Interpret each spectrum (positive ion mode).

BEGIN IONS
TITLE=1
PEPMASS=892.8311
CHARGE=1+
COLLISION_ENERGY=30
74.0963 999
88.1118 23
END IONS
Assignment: Tentative composition C56H110NO6+. Confidence 0.81. Retention 26.0 min.

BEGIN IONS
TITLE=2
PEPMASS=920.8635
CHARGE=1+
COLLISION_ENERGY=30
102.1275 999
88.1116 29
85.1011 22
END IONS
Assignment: Tentative composition C58H114NO6+. Confidence 0.78. Retention 26.0 min.

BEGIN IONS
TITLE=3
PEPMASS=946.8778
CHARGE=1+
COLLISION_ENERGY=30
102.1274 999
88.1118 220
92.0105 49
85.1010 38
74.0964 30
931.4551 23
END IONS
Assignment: Tentative composition C60H116NO6+. Confidence 0.83. Retention 26.0 min.

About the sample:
Organism or sample type: Mus musculus
Mass spectrometer: Thermo Q Exactive Orbitrap
This injection: dose: 100 uM; material: differentiated adipocytes (cultured cells); time: 96 h; strain: 3T3-L1; treatment: even-chain fatty acid mix (FA 16:0, FA 16:1(9Z)); genotype: wild type
Study: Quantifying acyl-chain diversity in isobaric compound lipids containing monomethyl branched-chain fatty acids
